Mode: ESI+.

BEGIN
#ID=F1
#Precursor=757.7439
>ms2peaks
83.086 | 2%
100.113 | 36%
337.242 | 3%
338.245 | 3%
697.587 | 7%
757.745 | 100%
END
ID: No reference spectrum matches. No confident formula. Small ions: 100.113 C6H14N+, 83.086 C6H11+. Retention time: 551 s.

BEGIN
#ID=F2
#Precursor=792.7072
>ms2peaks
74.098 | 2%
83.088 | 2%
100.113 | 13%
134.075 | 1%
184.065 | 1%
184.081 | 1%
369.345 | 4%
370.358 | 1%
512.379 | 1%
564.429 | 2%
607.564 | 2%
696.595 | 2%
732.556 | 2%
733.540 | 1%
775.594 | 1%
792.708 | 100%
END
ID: Best ion formula, uncertain: C49H94NO6+. Retention time: 551 s.

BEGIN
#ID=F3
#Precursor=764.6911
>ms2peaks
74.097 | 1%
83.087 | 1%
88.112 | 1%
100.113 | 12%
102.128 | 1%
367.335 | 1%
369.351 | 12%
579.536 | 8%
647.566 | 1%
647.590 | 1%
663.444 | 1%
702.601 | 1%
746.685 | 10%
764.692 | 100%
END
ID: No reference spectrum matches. No confident formula. Precursor loses H2O to 746.685. Small ions: 74.097 C4H12N+. Retention time: 548 s.

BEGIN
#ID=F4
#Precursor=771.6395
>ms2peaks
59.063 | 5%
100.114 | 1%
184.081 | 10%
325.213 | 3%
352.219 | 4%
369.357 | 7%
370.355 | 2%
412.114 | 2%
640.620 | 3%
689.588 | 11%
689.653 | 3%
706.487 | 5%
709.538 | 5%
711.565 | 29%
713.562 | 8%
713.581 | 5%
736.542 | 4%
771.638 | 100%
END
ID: Best ion formula, uncertain: C51H83N2O3+. This ion alone may not settle the call. Retention time: 548 s.

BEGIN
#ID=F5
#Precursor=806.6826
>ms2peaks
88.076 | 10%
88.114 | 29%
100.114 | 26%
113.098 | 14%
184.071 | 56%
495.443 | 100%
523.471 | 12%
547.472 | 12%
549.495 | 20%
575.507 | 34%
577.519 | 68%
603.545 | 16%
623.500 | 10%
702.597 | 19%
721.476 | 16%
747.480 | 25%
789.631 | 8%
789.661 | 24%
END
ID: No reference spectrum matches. No confident formula. Precursor loses NH3 to 789.661. Small ions: 88.076 C4H10NO+. Retention time: 556 s.

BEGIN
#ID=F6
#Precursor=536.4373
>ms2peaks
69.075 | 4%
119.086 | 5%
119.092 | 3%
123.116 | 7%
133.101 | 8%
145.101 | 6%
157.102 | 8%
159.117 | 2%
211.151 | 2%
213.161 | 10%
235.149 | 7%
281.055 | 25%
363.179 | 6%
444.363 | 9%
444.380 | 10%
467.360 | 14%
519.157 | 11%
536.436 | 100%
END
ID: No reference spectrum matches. No confident formula. Small ions: 159.117 C12H15+, 157.102 C12H13+, 145.101 C11H13+, 133.101 C10H13+, 119.086 C9H11+. Retention time: 562 s.

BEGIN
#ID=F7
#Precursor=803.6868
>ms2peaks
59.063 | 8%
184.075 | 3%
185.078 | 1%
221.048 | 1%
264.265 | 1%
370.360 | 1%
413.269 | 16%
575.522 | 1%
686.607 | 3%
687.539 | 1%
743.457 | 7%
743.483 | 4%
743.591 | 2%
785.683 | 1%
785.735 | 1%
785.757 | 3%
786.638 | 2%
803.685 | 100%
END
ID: The ion is C49H91N2O6+. This ion alone may not settle the call. Retention time: 560 s.

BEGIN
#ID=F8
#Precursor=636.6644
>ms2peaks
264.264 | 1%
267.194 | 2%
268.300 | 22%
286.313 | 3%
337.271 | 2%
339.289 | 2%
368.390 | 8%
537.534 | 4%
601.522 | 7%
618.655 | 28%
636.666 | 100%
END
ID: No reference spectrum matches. Candidate ion formulas, none certain: C42H86NO2+ (score 0.97, explains 50%). If right, neutral C42H85NO2, [M+H]+. Under C42H86NO2+: fragments: 618.655 C42H84NO+, 368.390 C24H50NO+, 286.313 C18H40NO+, 268.300 C18H38N+. Precursor loses H2O to 618.655. Retention time: 558 s.

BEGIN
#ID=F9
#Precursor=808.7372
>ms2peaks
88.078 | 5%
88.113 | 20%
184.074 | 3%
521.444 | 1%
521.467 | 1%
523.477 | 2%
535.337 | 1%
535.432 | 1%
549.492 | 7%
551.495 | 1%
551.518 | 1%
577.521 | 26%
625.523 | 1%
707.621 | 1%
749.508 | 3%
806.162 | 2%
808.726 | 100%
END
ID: Best ion formula, uncertain: C50H98NO6+. This scan alone may not settle the call. Confidence 0.75. Retention time: 568 s.
Fragment ions: 184.074: C9H12O4+• | 577.521: C37H69O4+

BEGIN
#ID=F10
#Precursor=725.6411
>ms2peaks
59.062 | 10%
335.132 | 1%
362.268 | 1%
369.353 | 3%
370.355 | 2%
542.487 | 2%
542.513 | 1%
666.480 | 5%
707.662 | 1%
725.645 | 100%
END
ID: The ion is C43H85N2O6+. This ion alone may not settle the call. Retention time: 546 s.

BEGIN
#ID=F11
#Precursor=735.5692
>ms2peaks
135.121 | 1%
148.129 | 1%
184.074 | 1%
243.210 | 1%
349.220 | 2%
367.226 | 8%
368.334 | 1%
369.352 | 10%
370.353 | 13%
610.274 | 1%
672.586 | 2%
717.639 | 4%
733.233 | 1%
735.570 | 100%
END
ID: The ion is C49H76NaO3+. This ion alone may not settle the call. Retention time: 548 s.

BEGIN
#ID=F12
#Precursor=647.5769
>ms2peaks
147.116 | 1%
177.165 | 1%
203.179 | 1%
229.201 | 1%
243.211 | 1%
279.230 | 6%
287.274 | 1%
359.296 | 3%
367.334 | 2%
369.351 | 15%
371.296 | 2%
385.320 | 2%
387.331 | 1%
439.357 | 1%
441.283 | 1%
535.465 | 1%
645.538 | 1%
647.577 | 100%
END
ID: A weak lead: CE 18:3, C45H74O2, [M+H]+. This scan alone may not settle the call. Confidence 0.51. Retention time: 555 s.
Fragment ions: 203.179: C15H23+ | 243.211: C18H27+ | 287.274: C21H35+ | 359.296: C24H39O2+ | 369.351: C27H45+ | 371.296: C25H39O2+ | 439.357: C30H47O2+ | 647.577: C45H75O2+ precursor

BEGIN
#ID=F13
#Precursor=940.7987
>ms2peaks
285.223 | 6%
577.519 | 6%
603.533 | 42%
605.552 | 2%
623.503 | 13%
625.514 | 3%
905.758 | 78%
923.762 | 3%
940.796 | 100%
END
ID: Best ion formula, uncertain: C59H106NO7+. Retention time: 564 s.
Fragment ions: 285.223: C20H29O+ | 577.519: C37H69O4+ | 603.533: C39H71O4+ | 623.503: C41H67O4+ | 905.758: C59H101O6+ (H2O + NH3 lost) | 940.796: C59H106NO7+ precursor

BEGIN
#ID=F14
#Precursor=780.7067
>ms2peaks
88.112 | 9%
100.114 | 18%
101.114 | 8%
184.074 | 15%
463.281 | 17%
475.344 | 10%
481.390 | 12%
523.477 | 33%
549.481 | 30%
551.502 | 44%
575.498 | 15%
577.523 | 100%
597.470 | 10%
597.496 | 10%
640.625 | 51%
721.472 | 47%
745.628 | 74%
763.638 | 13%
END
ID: The ion is C48H94NO6+. Retention time: 551 s.

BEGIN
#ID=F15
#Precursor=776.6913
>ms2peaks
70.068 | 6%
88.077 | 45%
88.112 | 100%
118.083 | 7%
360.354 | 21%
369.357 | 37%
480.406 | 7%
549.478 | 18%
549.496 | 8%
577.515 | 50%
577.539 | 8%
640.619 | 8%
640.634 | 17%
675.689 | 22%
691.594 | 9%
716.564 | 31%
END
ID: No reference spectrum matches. No confident formula. Small ions: 88.112 C5H14N+, 88.077 C4H10NO+. Retention time: 551 s.

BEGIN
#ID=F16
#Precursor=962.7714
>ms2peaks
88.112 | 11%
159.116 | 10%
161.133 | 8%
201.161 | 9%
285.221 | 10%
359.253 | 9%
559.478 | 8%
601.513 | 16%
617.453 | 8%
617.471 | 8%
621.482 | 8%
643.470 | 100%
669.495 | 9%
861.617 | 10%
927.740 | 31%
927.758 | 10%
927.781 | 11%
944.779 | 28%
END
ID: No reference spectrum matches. No confident formula. Precursor loses H2O + NH3 to 927.740. Small ions: 161.133 C12H17+, 159.116 C12H15+, 88.112 C5H14N+. Retention time: 554 s.

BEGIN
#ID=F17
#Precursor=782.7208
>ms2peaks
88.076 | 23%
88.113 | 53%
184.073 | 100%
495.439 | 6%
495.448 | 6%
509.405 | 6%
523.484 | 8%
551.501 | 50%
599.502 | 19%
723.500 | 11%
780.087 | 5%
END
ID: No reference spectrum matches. No confident formula. Small ions: 88.113 C5H14N+, 88.076 C4H10NO+. Retention time: 566 s.

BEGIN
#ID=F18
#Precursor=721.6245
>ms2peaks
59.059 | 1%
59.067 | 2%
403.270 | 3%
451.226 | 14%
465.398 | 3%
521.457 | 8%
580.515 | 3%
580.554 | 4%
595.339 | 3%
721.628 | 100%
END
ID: Best ion formula, uncertain: C47H81N2O3+. This ion alone may not settle the call. Retention time: 566 s.

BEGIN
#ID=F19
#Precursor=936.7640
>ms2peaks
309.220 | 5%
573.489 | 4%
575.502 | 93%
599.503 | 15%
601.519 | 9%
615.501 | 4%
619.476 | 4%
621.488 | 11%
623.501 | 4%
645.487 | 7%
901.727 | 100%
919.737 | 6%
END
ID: Best ion formula, uncertain: C59H102NO7+. Retention time: 541 s.
Fragment ions: 573.489: C37H65O4+ | 575.502: C37H67O4+ | 599.503: C39H67O4+ | 601.519: C39H69O4+ | 615.501: C39H67O5+ | 619.476: C41H63O4+ | 621.488: C41H65O4+ | 901.727: C59H97O6+ (H2O + NH3 lost) | 919.737: C59H99O7+ (NH3 lost)

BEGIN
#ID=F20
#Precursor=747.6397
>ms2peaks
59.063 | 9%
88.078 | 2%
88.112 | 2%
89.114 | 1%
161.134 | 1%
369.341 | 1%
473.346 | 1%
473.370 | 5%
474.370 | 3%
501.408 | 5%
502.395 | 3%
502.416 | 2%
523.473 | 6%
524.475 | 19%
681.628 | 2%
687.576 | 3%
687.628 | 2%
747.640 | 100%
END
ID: The ion is C49H83N2O3+. This ion alone may not settle the call. Retention time: 551 s.

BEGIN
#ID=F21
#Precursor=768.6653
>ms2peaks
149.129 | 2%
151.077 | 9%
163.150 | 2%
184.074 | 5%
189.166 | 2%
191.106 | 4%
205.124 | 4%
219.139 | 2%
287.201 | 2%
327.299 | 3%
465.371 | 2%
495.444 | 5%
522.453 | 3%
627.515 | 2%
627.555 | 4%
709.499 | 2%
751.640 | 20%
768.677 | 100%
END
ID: Best ion formula, uncertain: C53H86NO2+. This scan alone may not settle the call. Confidence 0.73. Retention time: 568 s.
Fragment ions: 151.077: C9H11O2+ | 205.124: C13H17O2+ | 219.139: C14H19O2+ | 287.201: C19H27O2+ | 495.444: C34H57NO+• | 627.515: C44H67O2+ | 751.640: C53H83O2+ (NH3 lost)

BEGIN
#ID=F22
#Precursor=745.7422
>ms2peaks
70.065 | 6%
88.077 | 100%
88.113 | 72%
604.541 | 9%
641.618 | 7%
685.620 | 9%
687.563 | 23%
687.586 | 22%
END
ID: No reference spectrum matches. No confident formula. Small ions: 88.077 C4H10NO+, 70.065 C4H8N+. Retention time: 554 s.

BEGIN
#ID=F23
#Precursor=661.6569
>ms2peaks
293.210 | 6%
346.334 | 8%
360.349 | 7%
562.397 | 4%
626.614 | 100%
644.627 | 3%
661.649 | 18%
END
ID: Reads as inorganic or metal-containing ion. Confidence 0.80. Retention time: 543 s.

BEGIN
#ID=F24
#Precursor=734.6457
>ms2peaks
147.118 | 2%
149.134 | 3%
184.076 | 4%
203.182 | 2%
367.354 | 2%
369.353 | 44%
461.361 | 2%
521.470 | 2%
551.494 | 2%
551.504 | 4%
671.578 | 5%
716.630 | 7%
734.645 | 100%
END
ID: Best ion formula, uncertain: C49H84NO3+. Confidence 0.53. Retention time: 551 s.
Fragment ions: 184.076: C12H10NO+ | 369.353: C27H45+ | 671.578: C47H75O2+ (C2H9NO lost) | 734.645: C49H84NO3+ precursor
Structure candidates for C49H80O3 [M+NH4]+, most likely first: 0.21 CCCCCc1oc(C=CCCCCCCCCC(=O)OC2CCC3(C)C(=CCC4C3CCC3(C)C(C(C)CCCC(C)C)CCC43)C2)c(C)c1C | 0.79 none of these

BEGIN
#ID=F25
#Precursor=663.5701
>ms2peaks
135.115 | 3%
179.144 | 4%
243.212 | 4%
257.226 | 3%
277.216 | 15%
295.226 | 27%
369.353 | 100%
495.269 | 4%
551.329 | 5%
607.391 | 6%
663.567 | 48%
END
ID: C45H75O3+; most likely C45H74O3 as [M+H]+. No structure assigned. Likely class: Steroids and steroid derivatives. Confidence 0.98. Retention time: 565 s.
Fragment ions: 179.144: C12H19O+ | 277.216: C18H29O2+ | 295.226: C18H31O3+ | 369.353: C27H45+ | 663.567: C45H75O3+ precursor
Structure candidates for C45H74O3 [M+H]+, most likely first: 0.14 CCCCCc1oc(CCCCCCC(=O)OC2CCC3(C)C(=CCC4C3CCC3(C)C(C(C)CCCC(C)C)CCC43)C2)c(C)c1C | 0.86 none of these

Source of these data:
Run details: run type: pooled QC; method: reversed-phase LC-MS, positive mode, QTOF
Dataset: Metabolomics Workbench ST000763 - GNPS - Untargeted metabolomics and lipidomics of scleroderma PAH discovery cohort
